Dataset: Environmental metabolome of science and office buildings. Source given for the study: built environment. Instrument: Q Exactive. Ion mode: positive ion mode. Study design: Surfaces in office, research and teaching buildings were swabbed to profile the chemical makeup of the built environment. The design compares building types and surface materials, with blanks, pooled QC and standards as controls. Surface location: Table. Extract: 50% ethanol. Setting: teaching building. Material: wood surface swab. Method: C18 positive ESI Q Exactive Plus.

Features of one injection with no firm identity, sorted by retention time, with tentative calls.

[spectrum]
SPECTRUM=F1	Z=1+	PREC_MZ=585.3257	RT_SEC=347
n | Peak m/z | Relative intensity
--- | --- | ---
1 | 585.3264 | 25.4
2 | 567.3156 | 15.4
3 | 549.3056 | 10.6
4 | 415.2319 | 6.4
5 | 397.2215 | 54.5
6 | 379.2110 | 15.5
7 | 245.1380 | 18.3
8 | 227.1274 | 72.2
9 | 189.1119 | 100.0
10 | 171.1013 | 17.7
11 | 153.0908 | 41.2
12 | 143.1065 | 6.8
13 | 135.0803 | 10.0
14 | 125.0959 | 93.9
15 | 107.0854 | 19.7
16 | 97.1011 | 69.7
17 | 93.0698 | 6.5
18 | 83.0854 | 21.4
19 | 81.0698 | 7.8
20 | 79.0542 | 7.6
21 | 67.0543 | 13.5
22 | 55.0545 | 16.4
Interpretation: Tentative composition C30H49O11+.
Peak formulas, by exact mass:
  55.0545 = C4H7+
  67.0543 = C5H7+
  79.0542 = C6H7+
  81.0698 = C6H9+
  83.0854 = C6H11+
  93.0698 = C7H9+
  97.1011 = C7H13+
  107.0854 = C8H11+
  125.0959 = C8H13O+
  135.0803 = C9H11O+
  143.1065 = C8H15O2+
  153.0908 = C9H13O2+
  171.1013 = C9H15O3+
  189.1119 = C9H17O4+
  227.1274 = C12H19O4+
  245.1380 = C12H21O5+
  379.2110 = C21H31O6+
  397.2215 = C21H33O7+
  415.2319 = C21H35O8+
  549.3056 = C30H45O9+ (loss of 2 H2O)
  567.3156 = C30H47O10+ (loss of H2O)
  585.3264 = C30H49O11+ precursor

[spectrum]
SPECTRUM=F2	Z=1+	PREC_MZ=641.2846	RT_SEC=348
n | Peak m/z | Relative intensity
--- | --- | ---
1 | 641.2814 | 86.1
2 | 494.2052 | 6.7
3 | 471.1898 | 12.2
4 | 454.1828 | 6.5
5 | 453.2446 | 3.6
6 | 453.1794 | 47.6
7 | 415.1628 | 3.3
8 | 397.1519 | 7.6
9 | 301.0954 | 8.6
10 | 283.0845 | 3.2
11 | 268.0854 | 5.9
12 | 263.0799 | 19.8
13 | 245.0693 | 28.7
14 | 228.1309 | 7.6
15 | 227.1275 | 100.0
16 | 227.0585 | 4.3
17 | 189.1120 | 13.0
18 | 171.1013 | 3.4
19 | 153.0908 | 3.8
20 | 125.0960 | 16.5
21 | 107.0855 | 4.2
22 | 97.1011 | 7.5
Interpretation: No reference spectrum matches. No confident formula. By mass alone: 125.0960 C8H13O+, 97.1011 C7H13+.

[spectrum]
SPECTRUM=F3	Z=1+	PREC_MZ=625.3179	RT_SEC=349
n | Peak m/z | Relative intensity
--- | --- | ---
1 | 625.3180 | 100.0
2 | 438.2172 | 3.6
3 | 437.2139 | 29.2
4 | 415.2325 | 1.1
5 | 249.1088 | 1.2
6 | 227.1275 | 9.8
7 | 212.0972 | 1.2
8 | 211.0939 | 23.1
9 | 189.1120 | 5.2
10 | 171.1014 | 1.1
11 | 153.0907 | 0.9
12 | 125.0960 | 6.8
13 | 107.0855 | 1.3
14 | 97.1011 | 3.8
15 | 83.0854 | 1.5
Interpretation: Tentative composition C30H50NaO12+.
Peak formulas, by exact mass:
  83.0854 = C6H11+
  97.1011 = C7H13+
  107.0855 = C8H11+
  125.0960 = C8H13O+
  189.1120 = C9H17O4+
  211.0939 = C9H16NaO4+
  227.1275 = C12H19O4+
  249.1088 = C12H18NaO4+
  437.2139 = C21H34NaO8+
  625.3180 = C30H50NaO12+ precursor

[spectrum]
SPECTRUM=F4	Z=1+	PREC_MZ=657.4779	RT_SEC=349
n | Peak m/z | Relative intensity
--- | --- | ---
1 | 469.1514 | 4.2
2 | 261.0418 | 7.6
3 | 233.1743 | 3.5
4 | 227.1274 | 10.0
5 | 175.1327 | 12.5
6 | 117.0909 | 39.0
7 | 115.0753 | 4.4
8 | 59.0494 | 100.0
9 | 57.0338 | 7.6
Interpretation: [M+H]+ of C33H68O12, probably PPG (11), CC(O)COC(C)COC(C)COC(C)COC(C)COC(C)COC(C)COC(C)COC(C)COC(C)COC(C)CO.
Peak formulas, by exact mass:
  57.0338 = C3H5O+
  59.0494 = C3H7O+
  115.0753 = C6H11O2+
  117.0909 = C6H13O2+
  175.1327 = C9H19O3+
  227.1274 = C12H19O4+
Candidates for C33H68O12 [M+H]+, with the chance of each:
  0.73 PPG (11), CC(O)COC(C)COC(C)COC(C)COC(C)COC(C)COC(C)COC(C)COC(C)COC(C)COC(C)CO
  0.27 something else

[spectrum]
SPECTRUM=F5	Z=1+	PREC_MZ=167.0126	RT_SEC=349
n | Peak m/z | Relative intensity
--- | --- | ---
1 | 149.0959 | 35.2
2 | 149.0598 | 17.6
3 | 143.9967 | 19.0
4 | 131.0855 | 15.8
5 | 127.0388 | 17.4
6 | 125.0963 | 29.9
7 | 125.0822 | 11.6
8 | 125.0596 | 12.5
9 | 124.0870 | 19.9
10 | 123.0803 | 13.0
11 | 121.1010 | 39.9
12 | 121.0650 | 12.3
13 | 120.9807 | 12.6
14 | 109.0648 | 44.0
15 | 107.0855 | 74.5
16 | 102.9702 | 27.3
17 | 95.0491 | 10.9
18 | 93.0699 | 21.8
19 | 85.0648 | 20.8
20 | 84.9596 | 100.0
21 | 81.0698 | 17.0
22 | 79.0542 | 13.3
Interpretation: Reads as calcium adduct ion (CaC5H7N2O2+). A better scan would help confirm this.

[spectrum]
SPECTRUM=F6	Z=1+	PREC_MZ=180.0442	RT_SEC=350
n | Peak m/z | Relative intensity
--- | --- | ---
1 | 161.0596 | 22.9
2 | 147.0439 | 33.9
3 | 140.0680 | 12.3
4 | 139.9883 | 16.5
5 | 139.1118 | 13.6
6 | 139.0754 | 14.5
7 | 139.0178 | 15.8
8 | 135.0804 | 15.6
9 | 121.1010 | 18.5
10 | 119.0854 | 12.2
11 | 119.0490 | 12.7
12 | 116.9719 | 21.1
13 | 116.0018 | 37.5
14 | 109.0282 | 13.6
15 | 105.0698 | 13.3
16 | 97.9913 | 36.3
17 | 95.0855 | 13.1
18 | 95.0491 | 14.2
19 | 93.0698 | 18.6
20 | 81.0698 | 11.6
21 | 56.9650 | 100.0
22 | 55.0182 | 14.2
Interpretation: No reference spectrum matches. No confident formula. By mass alone: 105.0698 C8H9+, 55.0182 C3H3O+.

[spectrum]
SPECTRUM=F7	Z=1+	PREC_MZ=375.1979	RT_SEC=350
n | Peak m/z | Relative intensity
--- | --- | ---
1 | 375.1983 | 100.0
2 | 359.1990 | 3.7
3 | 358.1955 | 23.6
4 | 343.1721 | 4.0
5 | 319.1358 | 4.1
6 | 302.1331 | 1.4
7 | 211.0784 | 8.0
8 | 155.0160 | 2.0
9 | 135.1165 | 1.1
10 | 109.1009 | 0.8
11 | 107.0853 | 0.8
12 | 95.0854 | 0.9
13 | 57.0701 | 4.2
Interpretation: Ion C22H31O3S+, likely [M+H]+ of C22H30O3S; structure open. Likely class: Benzene and substituted derivatives.
Peak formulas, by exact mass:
  57.0701 = C4H9+
  135.1165 = C10H15+
  155.0160 = C7H7O2S+
  211.0784 = C11H15O2S+
  319.1358 = C18H23O3S+ (loss of C4H8)
  343.1721 = C21H27O2S+ (loss of CH4O)
  358.1955 = C22H30O2S+•
  375.1983 = C22H31O3S+ precursor
Candidates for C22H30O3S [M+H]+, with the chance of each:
  0.36 Cc1cc(O)c(C(C)(C)C)cc1S(=O)c1cc(C(C)(C)C)c(O)cc1C
  0.18 Cc1cc(S(=O)c2cc(C)c(O)c(C(C)(C)C)c2)cc(C(C)(C)C)c1O
  0.46 something else

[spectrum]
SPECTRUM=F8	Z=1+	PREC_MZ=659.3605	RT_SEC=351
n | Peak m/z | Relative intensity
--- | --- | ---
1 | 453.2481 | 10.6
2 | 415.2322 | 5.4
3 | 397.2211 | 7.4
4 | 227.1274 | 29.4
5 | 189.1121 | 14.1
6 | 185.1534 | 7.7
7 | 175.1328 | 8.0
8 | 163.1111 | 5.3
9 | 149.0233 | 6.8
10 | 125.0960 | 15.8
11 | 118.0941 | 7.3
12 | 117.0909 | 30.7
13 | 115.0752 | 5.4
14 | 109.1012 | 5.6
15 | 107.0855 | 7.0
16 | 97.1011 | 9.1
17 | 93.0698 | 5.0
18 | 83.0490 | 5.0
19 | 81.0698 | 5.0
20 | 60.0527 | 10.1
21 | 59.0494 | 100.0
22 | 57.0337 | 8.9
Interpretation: Tentative composition C31H56NaO13+. The call may need more than this one scan.
Peak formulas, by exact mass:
  57.0337 = C3H5O+
  59.0494 = C3H7O+
  81.0698 = C6H9+
  83.0490 = C5H7O+
  93.0698 = C7H9+
  97.1011 = C7H13+
  107.0855 = C8H11+
  109.1012 = C8H13+
  115.0752 = C6H11O2+
  117.0909 = C6H13O2+
  125.0960 = C8H13O+
  149.0233 = C8H5O3+
  163.1111 = C11H15O+
  175.1328 = C9H19O3+
  185.1534 = C11H21O2+
  189.1121 = C9H17O4+
  227.1274 = C12H19O4+
  397.2211 = C21H33O7+
  415.2322 = C21H35O8+
